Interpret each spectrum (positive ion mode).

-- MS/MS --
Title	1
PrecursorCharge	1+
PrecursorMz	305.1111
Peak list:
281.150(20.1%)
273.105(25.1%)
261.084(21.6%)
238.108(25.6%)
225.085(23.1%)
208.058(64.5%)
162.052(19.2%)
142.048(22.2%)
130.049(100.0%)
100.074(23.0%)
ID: Best ion formula, uncertain: C10H22N2NaO5S+. This ion alone may not settle the call. tR 483 s. Energy setting: 22.

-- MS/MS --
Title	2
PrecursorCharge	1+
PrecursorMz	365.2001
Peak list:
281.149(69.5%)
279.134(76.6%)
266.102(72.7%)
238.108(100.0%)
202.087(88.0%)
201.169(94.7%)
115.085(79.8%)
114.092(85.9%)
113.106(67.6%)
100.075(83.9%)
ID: Small ions: 115.085 C5H11N2O+, 113.106 C6H13N2+. tR 485 s. Energy setting: 27.

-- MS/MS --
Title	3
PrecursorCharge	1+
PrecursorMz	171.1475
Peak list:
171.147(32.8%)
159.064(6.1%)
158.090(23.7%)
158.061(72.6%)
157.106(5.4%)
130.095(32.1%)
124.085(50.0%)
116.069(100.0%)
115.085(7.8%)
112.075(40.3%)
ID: Mass differences fit C3H9N to 112.075. Small ions: 115.085 C5H11N2O+, 112.075 C6H10NO+. tR 487 s. Energy setting: 11.

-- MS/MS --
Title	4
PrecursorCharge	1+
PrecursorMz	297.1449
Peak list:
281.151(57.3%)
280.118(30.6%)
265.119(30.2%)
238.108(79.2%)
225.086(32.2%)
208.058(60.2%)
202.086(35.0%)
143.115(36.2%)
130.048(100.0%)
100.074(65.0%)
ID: Tentative formulas, best first: C11H25N2O5S+, score 0.29. Mass differences fit NH3 to 280.118, CH4O to 265.119. tR 493 s. Energy setting: 21.

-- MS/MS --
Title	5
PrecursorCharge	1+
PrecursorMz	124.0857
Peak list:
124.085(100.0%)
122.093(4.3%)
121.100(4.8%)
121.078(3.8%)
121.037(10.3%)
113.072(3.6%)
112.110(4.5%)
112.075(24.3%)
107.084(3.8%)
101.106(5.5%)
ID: Best ion formula, uncertain: C6H10N3+. Possibly formed in the source. tR 494 s. Energy setting: 7.

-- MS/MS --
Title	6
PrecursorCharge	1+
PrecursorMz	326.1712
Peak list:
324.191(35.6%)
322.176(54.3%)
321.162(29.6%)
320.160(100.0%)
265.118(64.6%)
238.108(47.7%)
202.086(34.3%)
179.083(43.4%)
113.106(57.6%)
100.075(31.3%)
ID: Small ions: 113.106 C6H13N2+. tR 495 s. Energy setting: 24.

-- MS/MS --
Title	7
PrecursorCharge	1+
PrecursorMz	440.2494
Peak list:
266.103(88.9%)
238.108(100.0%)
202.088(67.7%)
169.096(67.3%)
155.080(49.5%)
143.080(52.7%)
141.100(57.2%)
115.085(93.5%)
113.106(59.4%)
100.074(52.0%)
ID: Small ions: 143.080 C6H11N2O2+, 115.085 C5H11N2O+, 113.106 C6H13N2+. tR 498 s. Energy setting: 33.

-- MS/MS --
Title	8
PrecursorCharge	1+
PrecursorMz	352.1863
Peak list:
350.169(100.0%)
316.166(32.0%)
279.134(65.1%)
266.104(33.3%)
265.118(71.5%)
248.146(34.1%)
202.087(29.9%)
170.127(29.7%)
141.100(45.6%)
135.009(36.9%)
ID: Mass differences fit 2 H2O to 316.166. Small ions: 170.127 C8H16N3O+. tR 498 s. Energy setting: 26.

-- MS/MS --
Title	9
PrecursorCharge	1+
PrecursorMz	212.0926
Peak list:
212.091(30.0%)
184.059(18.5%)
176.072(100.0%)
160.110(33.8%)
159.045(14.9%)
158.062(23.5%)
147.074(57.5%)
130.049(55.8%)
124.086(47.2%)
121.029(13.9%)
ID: Mass differences fit 2 H2O to 176.072, C3H9NO2 to 121.029. Small ions: 130.049 C5H8NO3+. tR 501 s. Energy setting: 14.5.

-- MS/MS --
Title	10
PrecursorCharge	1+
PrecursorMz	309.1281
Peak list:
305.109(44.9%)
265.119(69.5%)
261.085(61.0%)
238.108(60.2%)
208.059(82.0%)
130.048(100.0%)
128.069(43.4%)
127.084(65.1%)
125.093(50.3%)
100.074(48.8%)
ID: Composition C11H21N2O8+; not identified further. A better scan would help confirm this. tR 501 s. Energy setting: 22.

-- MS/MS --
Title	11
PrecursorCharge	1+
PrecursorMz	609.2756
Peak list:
266.103(24.4%) <C16H14N2O2+•>
238.108(19.5%) <C15H14N2O+•>
195.063(100.0%) <C10H11O4+>
174.090(78.4%) <C11H12NO+>
169.094(18.1%)
143.079(23.0%)
127.085(17.2%) <C6H11N2O+>
115.085(20.4%) <C5H11N2O+>
114.089(31.2%) <C6H12NO+>
113.106(24.3%) <C6H13N2+>
ID: Tentatively Reserpine, COC(=O)C1C2CC3c4[nH]c5cc(OC)ccc5c4CCN3CC2CC(OC(=O)c2cc(OC)c(OC)c(OC)c2)C1OC (C33H40N2O9, [M+H]+). tR 502 s. Energy setting: 46.
Ranked candidates for C33H40N2O9 [M+H]+: Reserpine, COC(=O)C1C2CC3c4[nH]c5cc(OC)ccc5c4CCN3CC2CC(OC(=O)c2cc(OC)c(OC)c(OC)c2)C1OC 0.61; Methoserpidine, COC(=O)C1C2CC3c4[nH]c5ccc(OC)cc5c4CCN3CC2CC(OC(=O)c2cc(OC)c(OC)c(OC)c2)C1OC 0.12; not listed 0.27

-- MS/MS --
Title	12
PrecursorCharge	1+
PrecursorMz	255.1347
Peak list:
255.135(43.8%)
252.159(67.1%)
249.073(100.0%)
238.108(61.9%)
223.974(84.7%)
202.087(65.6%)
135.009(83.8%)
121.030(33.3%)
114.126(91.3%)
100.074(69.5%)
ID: Mass differences fit NH3 to 238.108. Small ions: 114.126 C7H16N+. tR 502 s. Energy setting: 18.

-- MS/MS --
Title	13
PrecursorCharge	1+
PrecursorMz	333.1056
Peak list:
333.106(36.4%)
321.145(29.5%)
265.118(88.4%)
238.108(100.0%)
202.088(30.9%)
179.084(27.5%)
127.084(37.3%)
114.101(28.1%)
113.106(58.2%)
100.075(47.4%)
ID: Small ions: 113.106 C6H13N2+. tR 503 s. Energy setting: 24.

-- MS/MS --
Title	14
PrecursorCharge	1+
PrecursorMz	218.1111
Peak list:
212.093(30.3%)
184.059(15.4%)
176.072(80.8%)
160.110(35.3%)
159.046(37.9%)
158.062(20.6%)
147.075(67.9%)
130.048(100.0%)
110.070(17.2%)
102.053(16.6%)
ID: [M+H]+ of C8H15N3O4; a weak lead is Alanyl-l-glutamine, CC(N)C(=O)NC(CCC(N)=O)C(=O)O or something close to it. tR 506 s. Energy setting: 15.

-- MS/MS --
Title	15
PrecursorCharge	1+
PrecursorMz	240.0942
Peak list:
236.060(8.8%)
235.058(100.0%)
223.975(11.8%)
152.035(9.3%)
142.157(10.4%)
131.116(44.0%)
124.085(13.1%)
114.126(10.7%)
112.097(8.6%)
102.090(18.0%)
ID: Composition C8H15N3NaO4+; not identified further. This ion alone may not settle the call. tR 506 s. Energy setting: 17.

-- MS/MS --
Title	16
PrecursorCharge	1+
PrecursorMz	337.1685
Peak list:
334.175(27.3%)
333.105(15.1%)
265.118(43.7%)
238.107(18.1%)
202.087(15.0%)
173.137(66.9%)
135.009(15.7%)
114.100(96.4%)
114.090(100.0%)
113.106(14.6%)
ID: Small ions: 113.106 C6H13N2+. tR 506 s. Energy setting: 25.

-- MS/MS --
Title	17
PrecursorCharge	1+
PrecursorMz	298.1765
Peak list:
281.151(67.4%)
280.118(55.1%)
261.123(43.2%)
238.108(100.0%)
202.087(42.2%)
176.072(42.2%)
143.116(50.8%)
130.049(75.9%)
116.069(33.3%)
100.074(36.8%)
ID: Tentative formulas, best first: C11H28N3O4S+, score 0.13. Mass differences fit NH3 to 281.151. Small ions: 130.049 C5H8NO3+, 116.069 C5H10NO2+. tR 506 s. Energy setting: 21.

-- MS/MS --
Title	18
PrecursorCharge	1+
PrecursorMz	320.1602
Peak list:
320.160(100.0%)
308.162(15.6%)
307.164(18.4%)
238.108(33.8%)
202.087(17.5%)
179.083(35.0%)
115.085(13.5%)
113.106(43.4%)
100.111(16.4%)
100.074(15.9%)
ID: Small ions: 115.085 C5H11N2O+, 113.106 C6H13N2+, 100.111 C6H14N+. tR 509 s. Energy setting: 23.

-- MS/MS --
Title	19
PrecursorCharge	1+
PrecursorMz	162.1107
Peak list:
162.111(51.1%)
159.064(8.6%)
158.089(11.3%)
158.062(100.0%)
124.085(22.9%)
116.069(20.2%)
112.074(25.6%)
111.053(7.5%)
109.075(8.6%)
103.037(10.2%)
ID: Best ion formula, uncertain: C7H16NO3+. The call may need more than this one scan. Some main peaks are unassigned, so the spectrum may be mixed. tR 516 s. Energy setting: 10.5.

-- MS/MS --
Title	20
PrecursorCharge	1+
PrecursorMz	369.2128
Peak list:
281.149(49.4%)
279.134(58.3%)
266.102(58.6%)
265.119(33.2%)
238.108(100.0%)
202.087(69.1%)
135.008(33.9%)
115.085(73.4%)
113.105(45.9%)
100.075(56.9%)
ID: Small ions: 115.085 C5H11N2O+, 113.105 C6H13N2+. tR 516 s. Energy setting: 27.

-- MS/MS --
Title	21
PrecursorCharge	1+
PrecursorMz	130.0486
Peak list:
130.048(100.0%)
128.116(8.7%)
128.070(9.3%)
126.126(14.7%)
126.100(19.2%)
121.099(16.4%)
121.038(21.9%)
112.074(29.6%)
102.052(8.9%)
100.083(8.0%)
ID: Best ion formula, uncertain: C5H8NO3+. A better scan would help confirm this. The spectrum may be mixed. tR 517 s. Energy setting: 8.

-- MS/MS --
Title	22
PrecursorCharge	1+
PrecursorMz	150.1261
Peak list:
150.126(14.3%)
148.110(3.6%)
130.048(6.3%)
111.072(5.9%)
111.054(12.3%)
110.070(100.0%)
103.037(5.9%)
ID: Not annotated. tR 517 s. Energy setting: 10.

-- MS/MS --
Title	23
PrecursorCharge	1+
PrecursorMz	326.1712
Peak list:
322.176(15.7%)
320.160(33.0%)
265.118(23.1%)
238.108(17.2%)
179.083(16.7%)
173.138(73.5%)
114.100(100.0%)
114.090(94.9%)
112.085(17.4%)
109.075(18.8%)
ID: Small ions: 173.138 C7H17N4O+, 112.085 C5H10N3+, 109.075 C6H9N2+. tR 518 s. Energy setting: 24.

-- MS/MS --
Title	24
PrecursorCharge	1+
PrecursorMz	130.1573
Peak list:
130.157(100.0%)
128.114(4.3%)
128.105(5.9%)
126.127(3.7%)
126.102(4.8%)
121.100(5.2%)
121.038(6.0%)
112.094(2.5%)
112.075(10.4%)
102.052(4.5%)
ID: Not annotated. tR 520 s. Energy setting: 8.

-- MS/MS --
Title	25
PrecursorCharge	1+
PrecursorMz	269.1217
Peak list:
265.117(23.4%)
263.103(9.0%)
202.086(8.4%)
156.074(48.5%)
143.116(5.6%) <C7H15N2O+ (loss of C4H2N2O3)>
135.009(12.3%)
121.030(8.5%)
114.054(10.6%) <C5H8NO2+ (loss of C6H9N3O2)>
111.072(5.0%)
110.070(100.0%) <C5H8N3+ (loss of C6H9NO4)>
ID: [M+H]+ of C11H16N4O4; a weak lead is N-Acetyl-L-carnosine, CC(=O)NCCC(=O)NC(Cc1cnc[nH]1)C(=O)O or something close to it. tR 521 s. Energy setting: 19.
Ranked candidates for C11H16N4O4 [M+H]+: N-Acetyl-L-carnosine, CC(=O)NCCC(=O)NC(Cc1cnc[nH]1)C(=O)O 0.10; not listed 0.90

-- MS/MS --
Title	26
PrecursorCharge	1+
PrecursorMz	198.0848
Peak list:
198.085(11.2%) <C8H12N3O3+ precursor>
194.114(15.1%)
193.133(6.3%)
176.071(14.6%)
159.045(11.3%)
158.062(7.6%)
156.074(27.6%)
152.080(26.0%) <C7H10N3O+ (loss of CH2O2)>
135.042(11.8%) <C6H5N3O+•>
110.070(100.0%) <C5H8N3+ (loss of C3H4O3)>
ID: Best ion formula, uncertain: C8H12N3O3+. Class: Carboxylic acids and derivatives. tR 522 s. Energy setting: 13.
Ranked candidates for C8H11N3O3 [M+H]+: N-Acetylhistidine, CC(=O)NC(Cc1cnc[nH]1)C(=O)O 0.30; not listed 0.70

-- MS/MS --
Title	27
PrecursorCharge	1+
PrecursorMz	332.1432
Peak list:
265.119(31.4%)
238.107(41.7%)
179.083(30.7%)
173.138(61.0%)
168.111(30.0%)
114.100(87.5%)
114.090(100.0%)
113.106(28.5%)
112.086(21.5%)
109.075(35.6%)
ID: Small ions: 173.138 C7H17N4O+, 113.106 C6H13N2+, 109.075 C6H9N2+. tR 525 s. Energy setting: 24.

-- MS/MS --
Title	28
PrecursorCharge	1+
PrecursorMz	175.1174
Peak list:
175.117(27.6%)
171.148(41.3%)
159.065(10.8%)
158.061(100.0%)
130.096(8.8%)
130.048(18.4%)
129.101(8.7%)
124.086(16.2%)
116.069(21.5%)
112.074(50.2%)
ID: Likely formula C6H14N4O2 ([M+H]+, ion C6H15N4O2+). tR 528 s. Energy setting: 12.

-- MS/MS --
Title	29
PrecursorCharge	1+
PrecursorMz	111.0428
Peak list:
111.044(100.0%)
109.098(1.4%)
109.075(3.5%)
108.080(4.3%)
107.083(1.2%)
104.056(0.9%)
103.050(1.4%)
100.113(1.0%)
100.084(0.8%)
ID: Not annotated. tR 529 s. Energy setting: 6.

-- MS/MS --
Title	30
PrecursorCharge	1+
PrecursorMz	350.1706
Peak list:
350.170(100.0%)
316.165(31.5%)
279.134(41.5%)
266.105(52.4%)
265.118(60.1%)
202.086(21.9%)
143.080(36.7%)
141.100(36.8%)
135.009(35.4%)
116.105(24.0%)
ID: Small ions: 143.080 C6H11N2O2+. tR 532 s. Energy setting: 26.

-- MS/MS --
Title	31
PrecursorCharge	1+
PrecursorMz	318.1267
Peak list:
238.116(49.4%) <C11H16N3O3+ (loss of CH4O4)>
190.095(31.2%)
179.084(45.2%)
156.074(47.7%)
154.096(100.0%) <C7H12N3O+ (loss of C5H8O6)>
130.048(26.8%)
112.085(24.7%) <C5H10N3+>
111.054(19.7%) <C5H7N2O+>
110.070(62.6%) <C5H8N3+>
100.075(31.5%) <C5H10NO+>
ID: Best ion formula, uncertain: C12H20N3O7+. tR 540 s. Energy setting: 23.
Ranked candidates for C12H19N3O7 [M+H]+: O=C(O)C(Cc1cnc[nH]1)NC1OC(CO)C(O)C(O)C1O 0.18; N-(1-Deoxy-1-fructosyl)histidine, O=C(O)C(Cc1c[nH]cn1)NCC1(O)OC(CO)C(O)C1O 0.17; not listed 0.65

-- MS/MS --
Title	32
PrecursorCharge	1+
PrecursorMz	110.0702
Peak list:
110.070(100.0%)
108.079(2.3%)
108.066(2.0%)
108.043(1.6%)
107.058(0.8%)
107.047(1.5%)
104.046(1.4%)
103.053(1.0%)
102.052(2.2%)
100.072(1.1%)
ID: Best ion formula, uncertain: C5H8N3+. A better scan would help confirm this. tR 544 s. Energy setting: 6.

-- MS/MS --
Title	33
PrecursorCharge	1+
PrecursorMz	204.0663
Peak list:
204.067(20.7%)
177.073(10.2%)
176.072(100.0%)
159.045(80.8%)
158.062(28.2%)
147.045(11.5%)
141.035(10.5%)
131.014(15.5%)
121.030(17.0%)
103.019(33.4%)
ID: Mass differences fit CO to 176.072, CH3NO to 159.045, CH2O2 to 158.062. tR 545 s. Energy setting: 14.

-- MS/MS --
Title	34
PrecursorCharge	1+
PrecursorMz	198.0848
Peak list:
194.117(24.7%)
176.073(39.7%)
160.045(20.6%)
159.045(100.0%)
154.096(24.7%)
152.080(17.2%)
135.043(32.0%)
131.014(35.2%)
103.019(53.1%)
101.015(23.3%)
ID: Mass differences fit CO2 to 154.096, CH2O2 to 152.080. Small ions: 154.096 C7H12N3O+, 152.080 C7H10N3O+. tR 545 s. Energy setting: 13.

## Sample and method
Sample origin: Homo sapiens
Instrument: Agilent 6550 QTOF
Run details: material: follicular fluid; method: HILIC positive mode; fertility status: Control; sample source: Follicular fluid
Dataset: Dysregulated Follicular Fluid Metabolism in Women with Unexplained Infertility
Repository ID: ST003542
